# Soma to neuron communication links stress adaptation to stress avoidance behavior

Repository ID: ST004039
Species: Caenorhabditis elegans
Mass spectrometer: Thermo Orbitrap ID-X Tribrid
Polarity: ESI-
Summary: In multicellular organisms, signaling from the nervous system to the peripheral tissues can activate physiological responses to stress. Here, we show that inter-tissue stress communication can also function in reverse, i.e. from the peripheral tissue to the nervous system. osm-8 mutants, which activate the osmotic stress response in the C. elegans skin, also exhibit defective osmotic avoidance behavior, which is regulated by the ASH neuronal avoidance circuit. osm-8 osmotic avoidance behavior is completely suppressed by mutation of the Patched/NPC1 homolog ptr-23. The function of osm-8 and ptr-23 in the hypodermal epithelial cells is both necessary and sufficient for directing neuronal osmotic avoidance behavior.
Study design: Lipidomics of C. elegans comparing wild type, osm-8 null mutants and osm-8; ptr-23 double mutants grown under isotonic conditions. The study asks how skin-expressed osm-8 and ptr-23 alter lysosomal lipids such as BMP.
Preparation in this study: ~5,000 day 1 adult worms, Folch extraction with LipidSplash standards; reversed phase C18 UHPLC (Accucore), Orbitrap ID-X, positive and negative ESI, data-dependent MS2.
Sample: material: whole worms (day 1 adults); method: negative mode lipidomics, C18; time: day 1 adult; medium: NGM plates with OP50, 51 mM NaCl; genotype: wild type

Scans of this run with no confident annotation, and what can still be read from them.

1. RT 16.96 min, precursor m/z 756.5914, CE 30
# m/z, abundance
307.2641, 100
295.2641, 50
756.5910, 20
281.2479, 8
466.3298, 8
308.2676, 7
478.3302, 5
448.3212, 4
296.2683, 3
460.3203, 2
A weak lead: PE O-38:2, C43H84NO7P, [M-H]-. (p = 0.57).
Assigned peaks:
281.2479 C18H33O2-
295.2641 C19H35O2-
307.2641 C20H35O2-
466.3298 C23H49NO6P-
478.3302 C24H49NO6P-
756.5910 C43H83NO7P- precursor

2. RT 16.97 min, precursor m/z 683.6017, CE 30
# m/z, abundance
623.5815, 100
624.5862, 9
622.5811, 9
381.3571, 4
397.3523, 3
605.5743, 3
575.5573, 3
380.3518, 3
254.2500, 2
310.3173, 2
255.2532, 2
Composition C41H80NO6-; not identified further. What was isolated is the M+1 isotope of that ion.

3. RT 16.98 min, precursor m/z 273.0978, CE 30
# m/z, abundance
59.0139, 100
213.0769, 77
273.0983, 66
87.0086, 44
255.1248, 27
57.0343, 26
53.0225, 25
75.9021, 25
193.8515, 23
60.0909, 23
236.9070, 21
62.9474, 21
Composition C12H17O7-; not identified further. This scan alone may not settle the call. (p = 0.97) The spectrum may be mixed.
Assigned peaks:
57.0343 C3H5O-
59.0139 C2H3O2-
87.0086 C3H3O3-
213.0769 C10H13O5-
273.0983 C12H17O7- precursor

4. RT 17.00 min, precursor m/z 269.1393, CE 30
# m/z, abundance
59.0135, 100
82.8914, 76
Best ion formula, uncertain: C14H21O5-. This scan alone may not settle the call. (p = 0.88) The spectrum may be mixed.
Assigned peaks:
59.0135 C2H3O2-

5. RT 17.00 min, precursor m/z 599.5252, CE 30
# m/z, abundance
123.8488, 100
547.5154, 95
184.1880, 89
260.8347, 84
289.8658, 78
Likely inorganic or metal-containing ion. (p = 0.65)

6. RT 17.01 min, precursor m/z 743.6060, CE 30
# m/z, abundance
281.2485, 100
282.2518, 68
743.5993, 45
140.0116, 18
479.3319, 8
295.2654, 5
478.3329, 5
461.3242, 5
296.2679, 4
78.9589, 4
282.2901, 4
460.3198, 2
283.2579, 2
Likely the lipid PE-Cer 40:1;O2 (C42H85N2O6P, [M-H]-). (p = 0.78) The spectrum may be mixed.
Assigned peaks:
140.0116 C2H7NO4P-
281.2485 C18H33O2-
743.5993 C42H84N2O6P- precursor

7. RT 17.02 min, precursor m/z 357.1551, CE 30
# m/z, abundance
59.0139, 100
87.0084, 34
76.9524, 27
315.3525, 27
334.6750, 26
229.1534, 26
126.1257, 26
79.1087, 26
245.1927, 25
Composition C17H25O8-; not identified further. This scan alone may not settle the call. Some main peaks are unassigned, so the spectrum may be mixed. The spectrum may be mixed.

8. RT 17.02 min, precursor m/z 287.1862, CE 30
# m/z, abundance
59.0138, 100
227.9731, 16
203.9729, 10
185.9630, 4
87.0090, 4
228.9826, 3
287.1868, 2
Best ion formula, uncertain: C15H27O5-. Another ion of the same compound would help confirm this. (p = 0.90) The spectrum may be mixed.
Assigned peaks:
59.0138 C2H3O2-
287.1868 C15H27O5- precursor

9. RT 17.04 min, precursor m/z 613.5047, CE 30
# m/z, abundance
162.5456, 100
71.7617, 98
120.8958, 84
Best ion formula, uncertain: C36H69O7-. This scan alone may not settle the call. Some main peaks are unassigned, so the spectrum may be mixed.

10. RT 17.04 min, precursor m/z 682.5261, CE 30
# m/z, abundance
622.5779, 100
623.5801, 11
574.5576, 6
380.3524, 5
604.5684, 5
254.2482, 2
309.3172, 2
Likely inorganic or metal-containing ion. (p = 0.80) The spectrum may be mixed.

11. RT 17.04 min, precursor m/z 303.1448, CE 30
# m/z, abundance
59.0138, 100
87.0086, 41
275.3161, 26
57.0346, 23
Composition C14H23O7-; not identified further. This scan alone may not settle the call. (p = 0.95) The spectrum may be mixed.
Assigned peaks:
57.0346 C3H5O-
59.0138 C2H3O2-
87.0086 C3H3O3-

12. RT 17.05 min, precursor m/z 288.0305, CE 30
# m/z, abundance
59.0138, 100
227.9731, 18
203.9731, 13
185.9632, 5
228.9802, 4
Tentative formulas, best first: C11H12Cl2N3O2- 0.12. The spectrum may be mixed.

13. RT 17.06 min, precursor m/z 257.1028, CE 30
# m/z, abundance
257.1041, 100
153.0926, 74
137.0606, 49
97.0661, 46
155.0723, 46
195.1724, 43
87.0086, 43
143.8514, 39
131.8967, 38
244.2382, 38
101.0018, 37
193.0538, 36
Best ion formula, uncertain: C12H17O6-. The spectrum may be mixed.

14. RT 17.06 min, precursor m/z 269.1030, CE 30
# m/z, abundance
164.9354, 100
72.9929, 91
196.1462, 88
Best ion formula, uncertain: C13H17O6-. This scan alone may not settle the call. The spectrum may be mixed.

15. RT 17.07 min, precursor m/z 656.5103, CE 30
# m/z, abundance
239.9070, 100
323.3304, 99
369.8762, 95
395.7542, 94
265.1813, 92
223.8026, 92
Likely inorganic or metal-containing ion. (p = 0.65)
